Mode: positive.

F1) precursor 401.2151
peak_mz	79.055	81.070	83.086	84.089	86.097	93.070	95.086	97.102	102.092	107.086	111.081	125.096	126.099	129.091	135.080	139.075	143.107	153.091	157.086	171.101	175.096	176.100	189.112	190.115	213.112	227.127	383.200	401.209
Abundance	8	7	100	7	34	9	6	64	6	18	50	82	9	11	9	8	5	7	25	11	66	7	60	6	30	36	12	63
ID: Small ions: 111.081 C7H11O+, 107.086 C8H11+, 102.092 C5H12NO+, 97.102 C7H13+, 95.086 C7H11+, 93.070 C7H9+, 86.097 C5H12N+, 83.086 C6H11+, 81.070 C6H9+, 79.055 C6H7+. Formula: undetermined. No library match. Observed at 3.8 min.

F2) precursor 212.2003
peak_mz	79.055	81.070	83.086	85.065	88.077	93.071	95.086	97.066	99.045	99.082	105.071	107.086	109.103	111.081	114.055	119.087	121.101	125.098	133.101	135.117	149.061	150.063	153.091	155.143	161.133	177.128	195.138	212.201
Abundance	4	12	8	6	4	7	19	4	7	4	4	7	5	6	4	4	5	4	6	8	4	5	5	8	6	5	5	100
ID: Ion formula C13H26NO+; adduct and structure open. Observed at 3.7 min.

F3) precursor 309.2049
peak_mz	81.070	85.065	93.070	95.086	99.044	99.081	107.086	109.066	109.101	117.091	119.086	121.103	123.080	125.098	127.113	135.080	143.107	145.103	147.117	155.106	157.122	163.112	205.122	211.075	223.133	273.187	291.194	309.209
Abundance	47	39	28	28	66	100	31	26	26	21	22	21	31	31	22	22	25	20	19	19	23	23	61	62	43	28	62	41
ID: C18H29O4+; most likely C18H28O4 as [M+H]+. No structure assigned. (p = 0.79). Observed at 3.7 min.
Annotated peaks: m/z 309.209 C18H29O4+ precursor; m/z 273.187 C18H25O2+; m/z 223.133 C13H19O3+; m/z 205.122 C13H17O2+; m/z 163.112 C11H15O+; m/z 157.122 C9H17O2+; m/z 155.106 C9H15O2+; m/z 147.117 C11H15+; m/z 143.107 C8H15O2+; m/z 135.080 C9H11O+; m/z 123.080 C8H11O+; m/z 119.086 C9H11+; m/z 117.091 C6H13O2+; m/z 109.101 C8H13+; m/z 107.086 C8H11+; m/z 99.081 C6H11O+; m/z 99.044 C5H7O2+; m/z 95.086 C7H11+; m/z 93.070 C7H9+; m/z 85.065 C5H9O+; m/z 81.070 C6H9+

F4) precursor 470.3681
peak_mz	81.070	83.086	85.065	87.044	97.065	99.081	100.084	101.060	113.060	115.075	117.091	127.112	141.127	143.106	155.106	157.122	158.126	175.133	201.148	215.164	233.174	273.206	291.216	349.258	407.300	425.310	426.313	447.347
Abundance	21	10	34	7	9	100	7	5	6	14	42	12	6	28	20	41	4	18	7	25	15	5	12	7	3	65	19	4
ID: C23H52NO8+; most likely C23H48O8 as [M+NH4]+. No structure assigned. This scan alone may not settle the call. (p = 0.73). Observed at 3.7 min.
Structure candidates for C23H48O8 [M+NH4]+, most likely first: CCOCC(C)OCC(C)OCC(C)OCC(C)OCC(C)OCC(C)OCC(C)O: 0.27; CCOC(C)COC(C)COC(C)COC(C)COC(C)COC(C)COC(C)CO: 0.07; not listed: 0.66
Annotated peaks: m/z 425.310 C21H45O8+; m/z 233.174 C12H25O4+; m/z 215.164 C12H23O3+; m/z 201.148 C11H21O3+; m/z 175.133 C9H19O3+; m/z 157.122 C9H17O2+; m/z 155.106 C9H15O2+; m/z 143.106 C8H15O2+; m/z 141.127 C9H17O+; m/z 127.112 C8H15O+; m/z 117.091 C6H13O2+; m/z 115.075 C6H11O2+; m/z 113.060 C6H9O2+; m/z 101.060 C5H9O2+; m/z 99.081 C6H11O+; m/z 97.065 C6H9O+; m/z 87.044 C4H7O2+; m/z 85.065 C5H9O+; m/z 83.086 C6H11+; m/z 81.070 C6H9+

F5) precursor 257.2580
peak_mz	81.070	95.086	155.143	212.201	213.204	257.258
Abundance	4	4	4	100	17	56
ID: Likely N-[3-(dimethylamino)propyl]decanamide, CCCCCCCCCC(=O)NCCCN(C)C (C15H32N2O, [M+H]+). Likely class: Fatty Acyls. (p = 0.79). Observed at 3.7 min.
Structure candidates for C15H32N2O [M+H]+, most likely first: N-[3-(dimethylamino)propyl]decanamide, CCCCCCCCCC(=O)NCCCN(C)C: 0.79; not listed: 0.21
Annotated peaks: m/z 257.258 C15H33N2O+ precursor; m/z 212.201 C13H26NO+; m/z 155.143 C10H19O+ (*C(=O)CCCCCCCCC)

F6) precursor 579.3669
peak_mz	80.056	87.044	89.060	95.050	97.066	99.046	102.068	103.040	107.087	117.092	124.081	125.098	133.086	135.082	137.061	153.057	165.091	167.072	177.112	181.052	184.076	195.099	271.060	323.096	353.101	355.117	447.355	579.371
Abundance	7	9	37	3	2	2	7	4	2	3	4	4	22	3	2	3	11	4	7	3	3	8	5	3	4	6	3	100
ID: Small ions: 89.060 C4H9O2+, 87.044 C4H7O2+. Formula: undetermined. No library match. Observed at 3.7 min.

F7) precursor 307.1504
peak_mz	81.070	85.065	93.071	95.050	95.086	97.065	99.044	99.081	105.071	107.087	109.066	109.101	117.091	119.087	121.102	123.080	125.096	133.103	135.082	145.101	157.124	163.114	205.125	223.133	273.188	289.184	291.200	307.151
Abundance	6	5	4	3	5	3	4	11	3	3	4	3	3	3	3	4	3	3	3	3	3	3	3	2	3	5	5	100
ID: C15H24NaO5+; most likely C15H24O5 as [M+Na]+. No structure assigned. This scan alone may not settle the call. (p = 0.84). Observed at 3.8 min.
Annotated peaks: m/z 307.151 C15H24NaO5+ precursor; m/z 223.133 C13H19O3+; m/z 145.101 C11H13+; m/z 125.096 C8H13O+; m/z 123.080 C8H11O+; m/z 121.102 C9H13+; m/z 117.091 C6H13O2+; m/z 109.101 C8H13+; m/z 99.081 C6H11O+; m/z 99.044 C5H7O2+; m/z 97.065 C6H9O+; m/z 95.086 C7H11+; m/z 85.065 C5H9O+; m/z 81.070 C6H9+

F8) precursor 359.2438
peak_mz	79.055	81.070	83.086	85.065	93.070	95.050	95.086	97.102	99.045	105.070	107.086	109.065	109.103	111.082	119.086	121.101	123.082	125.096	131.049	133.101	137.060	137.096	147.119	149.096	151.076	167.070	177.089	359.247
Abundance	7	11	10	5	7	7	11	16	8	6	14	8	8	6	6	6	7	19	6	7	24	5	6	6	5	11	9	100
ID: Small ions: 121.101 C9H13+, 119.086 C9H11+, 109.065 C7H9O+, 107.086 C8H11+, 105.070 C8H9+, 99.045 C5H7O2+, 97.102 C7H13+, 95.086 C7H11+, 95.050 C6H7O+, 93.070 C7H9+, 85.065 C5H9O+, 83.086 C6H11+, 81.070 C6H9+, 79.055 C6H7+. Ranked ion formulas (unconfirmed): C19H35O6+ (87% of fragment height). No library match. Observed at 3.7 min.

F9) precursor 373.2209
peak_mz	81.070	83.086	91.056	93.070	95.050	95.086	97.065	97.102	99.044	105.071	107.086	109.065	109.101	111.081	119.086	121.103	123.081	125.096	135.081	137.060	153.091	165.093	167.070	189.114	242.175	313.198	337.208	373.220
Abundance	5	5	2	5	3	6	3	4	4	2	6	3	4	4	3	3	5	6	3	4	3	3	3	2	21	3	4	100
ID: Small ions: 135.081 C9H11O+, 125.096 C8H13O+, 123.081 C8H11O+, 119.086 C9H11+, 111.081 C7H11O+, 109.101 C8H13+, 109.065 C7H9O+, 107.086 C8H11+, 99.044 C5H7O2+, 97.102 C7H13+, 97.065 C6H9O+, 95.086 C7H11+, 93.070 C7H9+, 83.086 C6H11+, 81.070 C6H9+. Formula: undetermined. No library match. Observed at 3.7 min.

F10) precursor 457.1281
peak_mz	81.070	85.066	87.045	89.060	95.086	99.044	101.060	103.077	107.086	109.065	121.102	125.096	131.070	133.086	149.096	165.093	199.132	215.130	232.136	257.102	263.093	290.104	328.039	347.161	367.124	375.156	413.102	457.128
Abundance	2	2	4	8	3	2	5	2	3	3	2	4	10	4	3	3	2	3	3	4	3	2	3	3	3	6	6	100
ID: Small ions: 121.102 C9H13+, 109.065 C7H9O+, 107.086 C8H11+, 101.060 C5H9O2+, 99.044 C5H7O2+, 95.086 C7H11+, 89.060 C4H9O2+, 87.045 C4H7O2+, 81.070 C6H9+. Formula: undetermined. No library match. Observed at 3.7 min.

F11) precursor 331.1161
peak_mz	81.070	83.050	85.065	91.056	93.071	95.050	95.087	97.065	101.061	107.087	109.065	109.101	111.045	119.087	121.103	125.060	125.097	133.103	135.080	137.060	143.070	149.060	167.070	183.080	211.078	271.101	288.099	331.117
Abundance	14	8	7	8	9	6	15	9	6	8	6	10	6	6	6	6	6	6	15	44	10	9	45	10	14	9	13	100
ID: C18H19O6+; most likely C18H18O6 as [M+H]+. No structure assigned. (p = 0.78). Observed at 3.7 min.
Annotated peaks: m/z 331.117 C18H19O6+ precursor; m/z 288.099 C16H16O5+•; m/z 183.080 C13H11O+; m/z 167.070 C9H11O3+; m/z 149.060 C9H9O2+; m/z 143.070 C7H11O3+; m/z 137.060 C8H9O2+; m/z 135.080 C9H11O+; m/z 125.097 C8H13O+; m/z 125.060 C7H9O2+; m/z 109.101 C8H13+; m/z 109.065 C7H9O+; m/z 97.065 C6H9O+; m/z 85.065 C5H9O+; m/z 83.050 C5H7O+; m/z 81.070 C6H9+

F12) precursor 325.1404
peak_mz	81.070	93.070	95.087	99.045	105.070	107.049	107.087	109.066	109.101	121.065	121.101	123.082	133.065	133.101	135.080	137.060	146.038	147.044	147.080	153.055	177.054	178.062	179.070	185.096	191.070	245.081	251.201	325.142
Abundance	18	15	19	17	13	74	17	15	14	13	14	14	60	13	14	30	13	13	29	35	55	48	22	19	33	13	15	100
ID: Small ions: 121.101 C9H13+, 109.101 C8H13+, 107.049 C7H7O+, 105.070 C8H9+, 93.070 C7H9+, 81.070 C6H9+. Formula: undetermined. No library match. Observed at 3.7 min.

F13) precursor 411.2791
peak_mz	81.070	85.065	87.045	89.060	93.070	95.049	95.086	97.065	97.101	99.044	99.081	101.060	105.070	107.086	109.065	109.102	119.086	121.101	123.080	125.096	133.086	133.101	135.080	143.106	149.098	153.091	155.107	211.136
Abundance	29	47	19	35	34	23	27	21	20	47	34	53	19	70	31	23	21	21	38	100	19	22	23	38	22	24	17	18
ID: Small ions: 121.101 C9H13+, 119.086 C9H11+, 109.102 C8H13+, 109.065 C7H9O+, 107.086 C8H11+, 105.070 C8H9+, 101.060 C5H9O2+, 99.081 C6H11O+, 99.044 C5H7O2+, 97.101 C7H13+, 97.065 C6H9O+, 95.086 C7H11+, 95.049 C6H7O+, 93.070 C7H9+, 89.060 C4H9O2+, 87.045 C4H7O2+, 85.065 C5H9O+, 81.070 C6H9+. Formula: undetermined. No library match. Observed at 3.7 min.

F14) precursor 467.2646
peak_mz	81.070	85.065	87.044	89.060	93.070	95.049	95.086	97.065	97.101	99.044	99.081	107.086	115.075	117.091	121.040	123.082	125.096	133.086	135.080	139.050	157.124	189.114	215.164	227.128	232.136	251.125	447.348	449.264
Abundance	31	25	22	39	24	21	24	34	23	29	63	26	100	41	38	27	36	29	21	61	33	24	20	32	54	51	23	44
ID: Small ions: 139.050 C6H7N2O2+, 125.096 C8H13O+, 117.091 C6H13O2+, 115.075 C6H11O2+, 107.086 C8H11+, 99.081 C6H11O+, 99.044 C5H7O2+, 97.101 C7H13+, 97.065 C6H9O+, 95.086 C7H11+, 95.049 C6H7O+, 93.070 C7H9+, 89.060 C4H9O2+, 87.044 C4H7O2+, 85.065 C5H9O+, 81.070 C6H9+. Formula: undetermined. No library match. Observed at 3.7 min.

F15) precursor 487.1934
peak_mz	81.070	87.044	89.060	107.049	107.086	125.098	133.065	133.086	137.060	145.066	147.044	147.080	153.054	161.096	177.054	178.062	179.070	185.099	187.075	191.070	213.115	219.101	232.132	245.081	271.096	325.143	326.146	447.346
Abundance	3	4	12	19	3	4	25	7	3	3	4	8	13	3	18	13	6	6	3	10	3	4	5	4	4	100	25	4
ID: Mass differences fit C6H10O5 to 325.143. Small ions: 107.049 C7H7O+, 89.060 C4H9O2+. Formula: undetermined. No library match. Observed at 3.7 min.

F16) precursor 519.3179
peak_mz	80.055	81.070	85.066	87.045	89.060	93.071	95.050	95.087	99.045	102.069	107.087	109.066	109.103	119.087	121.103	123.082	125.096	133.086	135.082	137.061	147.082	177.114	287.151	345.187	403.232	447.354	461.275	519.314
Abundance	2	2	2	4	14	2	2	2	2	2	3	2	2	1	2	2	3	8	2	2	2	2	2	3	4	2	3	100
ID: Small ions: 125.096 C8H13O+, 95.050 C6H7O+, 89.060 C4H9O2+, 87.045 C4H7O2+, 81.070 C6H9+. Formula: undetermined. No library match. Observed at 3.8 min.

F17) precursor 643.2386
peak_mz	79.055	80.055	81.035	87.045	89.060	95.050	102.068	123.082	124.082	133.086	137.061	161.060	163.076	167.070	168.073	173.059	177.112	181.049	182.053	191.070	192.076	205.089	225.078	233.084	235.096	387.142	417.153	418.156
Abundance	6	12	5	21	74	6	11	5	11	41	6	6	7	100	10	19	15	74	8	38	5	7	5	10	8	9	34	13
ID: C33H39O13+; most likely C33H38O13 as [M+H]+. No structure assigned. (p = 0.71). Observed at 3.7 min.
Annotated peaks: m/z 417.153 C22H25O8+; m/z 235.096 C13H15O4+; m/z 191.070 C11H11O3+; m/z 181.049 C9H9O4+; m/z 177.112 C8H17O4+; m/z 173.059 C11H9O2+; m/z 167.070 C9H11O3+; m/z 163.076 C10H11O2+; m/z 161.060 C10H9O2+; m/z 95.050 C6H7O+; m/z 89.060 C4H9O2+; m/z 87.045 C4H7O2+; m/z 79.055 C6H7+

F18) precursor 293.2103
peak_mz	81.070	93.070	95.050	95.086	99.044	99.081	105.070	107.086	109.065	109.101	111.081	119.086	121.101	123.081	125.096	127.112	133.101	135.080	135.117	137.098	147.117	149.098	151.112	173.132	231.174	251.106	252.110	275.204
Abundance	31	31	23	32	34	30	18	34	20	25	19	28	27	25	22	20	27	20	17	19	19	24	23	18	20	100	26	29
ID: Ion formula C18H29O3+; adduct and structure open. (p = 1.00). Observed at 3.7 min.
Annotated peaks: m/z 231.174 C16H23O+; m/z 173.132 C13H17+; m/z 151.112 C10H15O+; m/z 147.117 C11H15+; m/z 135.117 C10H15+; m/z 135.080 C9H11O+; m/z 127.112 C8H15O+; m/z 125.096 C8H13O+; m/z 123.081 C8H11O+; m/z 121.101 C9H13+; m/z 119.086 C9H11+; m/z 111.081 C7H11O+; m/z 109.101 C8H13+; m/z 109.065 C7H9O+; m/z 107.086 C8H11+; m/z 105.070 C8H9+; m/z 99.081 C6H11O+; m/z 99.044 C5H7O2+; m/z 95.086 C7H11+; m/z 95.050 C6H7O+; m/z 93.070 C7H9+; m/z 81.070 C6H9+

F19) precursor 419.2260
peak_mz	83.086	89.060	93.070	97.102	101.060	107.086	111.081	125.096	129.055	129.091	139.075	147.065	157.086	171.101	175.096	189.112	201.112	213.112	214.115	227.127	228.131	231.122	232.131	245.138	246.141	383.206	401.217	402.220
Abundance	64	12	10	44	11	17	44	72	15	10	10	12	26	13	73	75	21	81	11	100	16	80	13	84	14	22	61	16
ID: Tentative composition C20H35O9+. Observed at 3.8 min.
Annotated peaks: m/z 401.217 C20H33O8+; m/z 383.206 C20H31O7+; m/z 245.138 C12H21O5+; m/z 231.122 C11H19O5+; m/z 227.127 C12H19O4+; m/z 213.112 C11H17O4+; m/z 201.112 C10H17O4+; m/z 189.112 C9H17O4+; m/z 175.096 C8H15O4+; m/z 171.101 C9H15O3+; m/z 157.086 C8H13O3+; m/z 147.065 C6H11O4+; m/z 139.075 C8H11O2+; m/z 129.091 C7H13O2+; m/z 129.055 C6H9O3+; m/z 125.096 C8H13O+; m/z 111.081 C7H11O+; m/z 107.086 C8H11+; m/z 101.060 C5H9O2+; m/z 97.102 C7H13+; m/z 93.070 C7H9+; m/z 89.060 C4H9O2+; m/z 83.086 C6H11+

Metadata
Source given for the study: environmental samples
Acquired on: Q Exactive
Preparation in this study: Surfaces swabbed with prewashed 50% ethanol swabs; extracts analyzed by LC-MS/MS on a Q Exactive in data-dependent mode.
Setting: roommates apartment
Material: surface swab
Extract: 50% ethanol swab
Data set: MS Human Habitat Group 4
Keywords: Room, floor, furniture, environment
